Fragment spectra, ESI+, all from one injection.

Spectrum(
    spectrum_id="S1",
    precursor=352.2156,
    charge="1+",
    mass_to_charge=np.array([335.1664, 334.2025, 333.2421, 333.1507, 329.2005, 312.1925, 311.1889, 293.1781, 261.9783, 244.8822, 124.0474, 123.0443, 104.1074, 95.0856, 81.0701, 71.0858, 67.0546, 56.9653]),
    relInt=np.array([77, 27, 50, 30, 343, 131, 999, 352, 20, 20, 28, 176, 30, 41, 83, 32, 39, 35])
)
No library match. Formula: undetermined. Low-mass fragments fit 123.0443 C7H7O2+, 81.0701 C6H9+. Eluted at 6.4 min.

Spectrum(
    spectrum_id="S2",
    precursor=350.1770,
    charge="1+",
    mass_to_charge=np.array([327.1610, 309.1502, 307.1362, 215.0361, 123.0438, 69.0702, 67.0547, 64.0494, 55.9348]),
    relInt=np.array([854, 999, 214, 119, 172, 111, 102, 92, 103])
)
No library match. Formula: undetermined. Low-mass fragments fit 69.0702 C5H9+, 67.0547 C5H7+. Eluted at 6.4 min.

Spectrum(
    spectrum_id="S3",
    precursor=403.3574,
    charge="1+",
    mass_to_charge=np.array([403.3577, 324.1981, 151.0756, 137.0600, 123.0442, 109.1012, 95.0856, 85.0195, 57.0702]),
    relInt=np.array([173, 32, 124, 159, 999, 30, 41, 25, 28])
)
C27H47O2+; most likely C27H46O2 as [M+H]+. No structure assigned. Estimated probability 0.72. Eluted at 7.2 min.
Peaks: m/z 95.0856 C7H11+; m/z 123.0442 C7H7O2+; m/z 137.0600 C8H9O2+; m/z 151.0756 C9H11O2+; m/z 403.3577 C27H47O2+ precursor

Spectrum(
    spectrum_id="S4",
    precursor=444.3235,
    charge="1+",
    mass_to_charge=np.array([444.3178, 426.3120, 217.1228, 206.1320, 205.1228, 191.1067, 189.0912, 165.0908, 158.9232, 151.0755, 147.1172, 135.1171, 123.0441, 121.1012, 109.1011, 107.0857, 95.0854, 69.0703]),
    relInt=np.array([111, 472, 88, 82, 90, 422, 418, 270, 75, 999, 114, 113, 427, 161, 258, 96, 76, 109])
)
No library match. Candidate ion formulas, none certain: C24H47NO4P+, score 0.58; C26H42N3O3+, score 0.18. If right, neutral C24H46NO4P, [M+H]+. Under C24H47NO4P+: fragments: 426.3120 C24H45NO3P+, 147.1172 C11H15+, 135.1171 C10H15+, 121.1012 C9H13+, 109.1011 C8H13+, 107.0857 C8H11+, 95.0854 C7H11+, 69.0703 C5H9+. Eluted at 6.9 min.

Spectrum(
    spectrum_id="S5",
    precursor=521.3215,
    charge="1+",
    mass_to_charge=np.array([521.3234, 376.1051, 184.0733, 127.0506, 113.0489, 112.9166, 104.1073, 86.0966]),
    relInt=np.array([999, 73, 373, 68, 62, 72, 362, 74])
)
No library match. Candidate ion formulas, none certain: C28H45N2O7+, score 0.20. Low-mass fragments fit 127.0506 C5H7N2O2+, 104.1073 C5H14NO+, 86.0966 C5H12N+. Possible markers: 104.1073 (choline). Eluted at 7.9 min.

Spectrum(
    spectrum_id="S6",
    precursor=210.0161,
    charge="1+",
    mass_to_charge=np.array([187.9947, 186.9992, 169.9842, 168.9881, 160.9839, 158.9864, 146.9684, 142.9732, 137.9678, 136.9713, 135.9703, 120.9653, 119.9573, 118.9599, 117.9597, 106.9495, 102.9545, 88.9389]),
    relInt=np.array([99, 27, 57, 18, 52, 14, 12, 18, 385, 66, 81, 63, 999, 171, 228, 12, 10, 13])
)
Reads as inorganic or metal-containing ion. Estimated probability 0.80. Eluted at 11.8 min.

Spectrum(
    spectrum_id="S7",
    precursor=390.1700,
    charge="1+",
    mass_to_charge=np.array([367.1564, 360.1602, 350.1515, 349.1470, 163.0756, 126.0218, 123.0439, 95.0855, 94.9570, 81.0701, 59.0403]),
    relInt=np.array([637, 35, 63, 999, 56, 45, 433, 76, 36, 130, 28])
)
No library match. Formula: undetermined. Low-mass fragments fit 95.0855 C7H11+, 81.0701 C6H9+. Eluted at 6.5 min.

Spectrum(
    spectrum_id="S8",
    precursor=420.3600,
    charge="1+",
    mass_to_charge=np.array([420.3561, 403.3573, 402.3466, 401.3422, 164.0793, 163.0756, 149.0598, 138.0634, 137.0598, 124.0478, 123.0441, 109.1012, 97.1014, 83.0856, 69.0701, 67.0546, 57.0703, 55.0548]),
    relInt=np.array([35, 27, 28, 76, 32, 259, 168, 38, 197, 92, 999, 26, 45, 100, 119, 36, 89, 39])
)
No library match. Formula: undetermined. Low-mass fragments fit 123.0441 C7H7O2+, 83.0856 C6H11+, 69.0701 C5H9+, 57.0703 C4H9+. Eluted at 7.2 min.

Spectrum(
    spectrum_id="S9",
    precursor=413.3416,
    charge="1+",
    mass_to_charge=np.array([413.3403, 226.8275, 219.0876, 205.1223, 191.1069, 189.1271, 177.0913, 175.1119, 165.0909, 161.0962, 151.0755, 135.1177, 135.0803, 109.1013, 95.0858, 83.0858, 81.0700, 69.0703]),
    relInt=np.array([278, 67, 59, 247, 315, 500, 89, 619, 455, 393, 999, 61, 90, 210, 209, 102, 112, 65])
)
Tentative composition C28H45O2+. Likely class: Prenol lipids. Estimated probability 0.80. Eluted at 7.5 min.
Peaks: m/z 69.0703 C5H9+; m/z 81.0700 C6H9+; m/z 83.0858 C6H11+; m/z 95.0858 C7H11+; m/z 109.1013 C8H13+; m/z 135.0803 C9H11O+; m/z 135.1177 C10H15+; m/z 151.0755 C9H11O2+; m/z 161.0962 C11H13O+; m/z 165.0909 C10H13O2+; m/z 175.1119 C12H15O+; m/z 177.0913 C11H13O2+; m/z 189.1271 C13H17O+; m/z 191.1069 C12H15O2+; m/z 205.1223 C13H17O2+; m/z 413.3403 C28H45O2+ precursor

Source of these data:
Organism or sample type: Mus musculus
Mass spectrometer: Q Exactive
Preparation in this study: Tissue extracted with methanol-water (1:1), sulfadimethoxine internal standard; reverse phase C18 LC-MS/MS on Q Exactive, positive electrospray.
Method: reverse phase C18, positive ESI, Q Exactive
Extract: methanol-water (1:1)
Data set: ABX 3D Mouse Plates 1-16
